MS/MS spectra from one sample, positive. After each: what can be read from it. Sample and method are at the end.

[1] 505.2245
mz=119.049 int=96 (C8H7O+)
mz=122.953 int=63
mz=145.029 int=45
mz=147.043 int=107 (C9H7O2+)
mz=148.048 int=41
mz=175.039 int=60 (C10H7O3+)
mz=175.087 int=47
mz=203.050 int=60
mz=216.973 int=51
mz=275.074 int=51
mz=333.078 int=356 (C11H18NaO10+)
mz=335.092 int=999 (C11H20NaO10+)
mz=487.209 int=42 (C21H36NaO11+ (loss of H2O))
mz=505.226 int=356 (C21H38NaO12+ precursor)
Assignment: Tentative composition C21H38NaO12+. Eluted at 3.2 min.

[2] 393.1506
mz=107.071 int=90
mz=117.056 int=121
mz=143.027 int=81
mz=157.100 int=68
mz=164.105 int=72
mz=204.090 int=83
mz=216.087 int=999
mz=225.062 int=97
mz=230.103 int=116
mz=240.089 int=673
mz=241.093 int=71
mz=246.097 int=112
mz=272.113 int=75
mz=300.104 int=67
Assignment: Ranked ion formulas (unconfirmed): C15H25N2O10+ (score 0.32, explains 92%); C16H29N2O5S2+ (score 0.14, explains 100%). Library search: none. Eluted at 3.3 min.

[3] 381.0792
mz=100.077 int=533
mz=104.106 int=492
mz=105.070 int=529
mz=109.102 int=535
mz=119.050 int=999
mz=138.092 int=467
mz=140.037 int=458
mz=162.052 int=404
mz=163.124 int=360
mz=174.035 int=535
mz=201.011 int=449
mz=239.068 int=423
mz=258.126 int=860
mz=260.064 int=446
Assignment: By mass alone: 138.092 C8H12NO+, 105.070 C8H9+, 104.106 C5H14NO+. Possible markers: 104.106 (choline). No confident formula. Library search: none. Eluted at 3.3 min.

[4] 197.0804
mz=107.046 int=126
mz=108.020 int=999
mz=115.055 int=99
mz=122.061 int=158
mz=123.044 int=254 (C7H7O2+ (loss of C3H6O2))
mz=135.045 int=52
mz=151.037 int=132 (C8H7O3+ (loss of C2H6O))
mz=168.998 int=146
Assignment: C10H13O4+; most likely C10H12O4 as [M+H]+. No structure assigned. Eluted at 3.2 min.
Possible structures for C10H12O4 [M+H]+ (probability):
CCOC(=O)CC1(O)C=CC(=O)C=C1, p=8%
ethyl (E)-3-(5-methoxyfuran-2-yl)prop-2-enoate, CCOC(=O)C=Cc1ccc(OC)o1, p=4%
3-ethoxy-6-hydroxy-2-methylbenzoic acid, CCOc1ccc(O)c(C(=O)O)c1C, p=4%
ethyl 2-hydroxy-4-methoxybenzoate, CCOC(=O)c1ccc(OC)cc1O, p=3%
other, p=81%

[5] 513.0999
mz=109.028 int=690 (C6H5O2+)
mz=125.023 int=400 (C6H5O3+)
mz=130.048 int=470
mz=130.084 int=456
mz=152.105 int=909
mz=161.060 int=584 (C10H9O2+)
mz=175.039 int=582 (C10H7O3+)
mz=185.035 int=999 (C10H10KO+)
mz=196.968 int=666 (C2H6KO8+)
mz=201.009 int=631
mz=215.051 int=472
mz=225.086 int=546
mz=275.075 int=411 (C11H15O8+)
mz=352.078 int=397
Assignment: C20H26KO13+; most likely C20H26O13 as [M+K]+. No structure assigned. This ion alone may not settle the call. Eluted at 3.4 min.

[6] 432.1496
mz=103.054 int=79 (C8H7+)
mz=119.048 int=391 (C8H7O+)
mz=121.065 int=106 (C8H9O+)
mz=123.044 int=105 (C7H7O2+)
mz=136.058 int=50
mz=137.058 int=139 (C8H9O2+)
mz=147.043 int=999 (C9H7O2+)
mz=175.038 int=669 (C10H7O3+)
mz=175.085 int=45
mz=193.049 int=475 (C10H9O4+)
mz=208.086 int=43
mz=235.058 int=115 (C12H11O5+)
Assignment: Tentatively asperuloside, CC(=O)OCC1=CC2OC(=O)C3=COC(OC4OC(CO)C(O)C(O)C4O)C1C32 or a related isomer (C18H22O11, [M+NH4]+). Eluted at 3.4 min.
Possible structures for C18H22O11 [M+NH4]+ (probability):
asperuloside, CC(=O)OCC1=CC2OC(=O)C3=COC(OC4OC(CO)C(O)C(O)C4O)C1C32, p=55%
CC(=O)OCC1=CC2OC(=O)C3=COC(OCC4OC(O)C(O)C(O)C4O)C1C32, p=8%
other, p=37%

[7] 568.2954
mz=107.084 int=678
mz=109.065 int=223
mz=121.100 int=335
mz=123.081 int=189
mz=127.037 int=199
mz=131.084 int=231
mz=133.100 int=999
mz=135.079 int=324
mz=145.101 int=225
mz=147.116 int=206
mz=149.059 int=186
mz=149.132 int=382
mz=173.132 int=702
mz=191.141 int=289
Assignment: By mass alone: 149.132 C11H17+, 147.116 C11H15+, 145.101 C11H13+, 123.081 C8H11O+. Ranked ion formulas (unconfirmed): C25H46NO13+ (score 0.38, explains 96%). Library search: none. Eluted at 3.3 min.

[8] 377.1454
mz=109.012 int=49 (C2H5O5+)
mz=136.061 int=999 (C4H10NO4+)
mz=137.064 int=255
mz=162.075 int=132 (C6H12NO4+)
mz=163.080 int=131
mz=170.072 int=46
mz=171.078 int=40
mz=172.087 int=966 (C10H10N3+)
mz=198.065 int=708 (C11H8N3O+)
mz=200.080 int=95 (C11H10N3O+)
mz=226.063 int=43
mz=243.087 int=683
Assignment: [M+H]+ of C17H20N4O6, probably Riboflavin, Cc1cc2nc3c(=O)[nH]c(=O)nc-3n(CC(O)C(O)C(O)CO)c2cc1C. Likely class: Pteridines and derivatives. Eluted at 3.4 min.
Possible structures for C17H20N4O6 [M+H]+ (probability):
Riboflavin, Cc1cc2nc3c(=O)[nH]c(=O)nc-3n(CC(O)C(O)C(O)CO)c2cc1C, p=77%
Cc1cc2nc3[nH]c(=O)n(CC(O)C(O)C(O)CO)c(=O)c3nc2cc1C, p=10%
Cc1cc2nc(-c3nnco3)c(=O)n(CC(O)C(O)C(O)CO)c2cc1C, p=5%
other, p=8%

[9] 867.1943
mz=133.049 int=247 (C5H9O4+)
mz=138.060 int=93
mz=145.051 int=158
mz=147.044 int=160 (C9H7O2+)
mz=291.023 int=749
mz=298.111 int=135
mz=314.985 int=138
mz=338.144 int=114
mz=349.074 int=144 (C13H17O11+)
mz=408.235 int=241
mz=453.075 int=999
mz=615.129 int=245
mz=803.302 int=284
mz=849.398 int=144
Assignment: C36H44KO22+; most likely C36H44O22 as [M+K]+. No structure assigned. This ion alone may not settle the call. Eluted at 3.1 min.

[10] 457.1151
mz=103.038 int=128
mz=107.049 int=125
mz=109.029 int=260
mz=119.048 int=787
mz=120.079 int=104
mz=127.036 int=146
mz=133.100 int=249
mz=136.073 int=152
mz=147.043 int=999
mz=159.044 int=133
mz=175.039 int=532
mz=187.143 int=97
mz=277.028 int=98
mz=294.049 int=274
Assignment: By mass alone: 103.038 C4H7O3+. No confident formula. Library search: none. Eluted at 3.5 min.

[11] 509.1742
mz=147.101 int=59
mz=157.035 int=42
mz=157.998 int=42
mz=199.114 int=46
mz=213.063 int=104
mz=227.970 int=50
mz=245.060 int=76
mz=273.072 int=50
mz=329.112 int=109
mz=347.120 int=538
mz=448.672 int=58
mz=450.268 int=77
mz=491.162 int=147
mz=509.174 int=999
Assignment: Mass differences fit H2O to 491.162, C6H10O5 to 347.120, C6H12O6 to 329.112. Ranked ion formulas (unconfirmed): C27H29N2O6S+ (score 0.17, explains 87%). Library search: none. Eluted at 3.3 min.

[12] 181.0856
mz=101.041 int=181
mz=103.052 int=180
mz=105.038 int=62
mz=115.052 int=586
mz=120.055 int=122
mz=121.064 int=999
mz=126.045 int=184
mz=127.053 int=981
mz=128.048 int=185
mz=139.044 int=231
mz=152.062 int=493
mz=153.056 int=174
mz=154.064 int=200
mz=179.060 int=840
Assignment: C10H13O3+; most likely C10H12O3 as [M+H]+. No structure assigned. Much of the strong signal is not assigned to this ion. Eluted at 3.5 min.

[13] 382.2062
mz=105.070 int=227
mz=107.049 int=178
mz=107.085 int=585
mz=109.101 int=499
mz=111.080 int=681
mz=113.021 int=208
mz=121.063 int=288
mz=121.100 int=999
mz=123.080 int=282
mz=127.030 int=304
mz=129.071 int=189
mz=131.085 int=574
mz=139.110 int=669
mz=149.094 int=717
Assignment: By mass alone: 109.101 C8H13+, 105.070 C8H9+. No confident formula. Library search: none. Eluted at 3.3 min.

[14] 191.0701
mz=102.045 int=308
mz=103.053 int=999 (C8H7+ (loss of C3H4O3))
mz=105.069 int=166 (C8H9+ (loss of C3H2O3))
mz=119.084 int=159 (C9H11+ (loss of C2O3))
mz=122.022 int=48
mz=126.033 int=46
mz=131.049 int=426 (C9H7O+ (loss of C2H4O2))
mz=131.082 int=47
mz=133.026 int=59
mz=146.090 int=65
mz=159.104 int=70
mz=161.117 int=72
mz=175.131 int=476
Assignment: Tentative composition C11H11O3+. Eluted at 3.4 min.

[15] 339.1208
mz=110.071 int=189
mz=117.033 int=328 (C8H5O+)
mz=119.047 int=999 (C8H7O+)
mz=145.030 int=154
mz=147.044 int=810 (C9H7O2+)
mz=149.059 int=138 (C9H9O2+)
mz=159.082 int=168
mz=162.102 int=170
mz=166.086 int=145
mz=175.039 int=164 (C10H7O3+)
mz=177.054 int=180 (C10H9O3+)
mz=179.032 int=186 (C9H7O4+)
mz=182.079 int=145
mz=247.082 int=147
Assignment: C20H19O5+; most likely C20H18O5 as [M+H]+. No structure assigned. Eluted at 3.3 min.

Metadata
Species: Oldenlandia diffusa
Acquired on: 6545 Q-TOF LC/MS
Preparation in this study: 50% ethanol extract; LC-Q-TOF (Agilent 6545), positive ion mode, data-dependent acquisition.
Material: herbal medicine (traditional Chinese medicine) extract
Extract: 50% ethanol
Title: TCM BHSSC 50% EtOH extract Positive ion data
Keywords: TCM, 50% EtOH extract
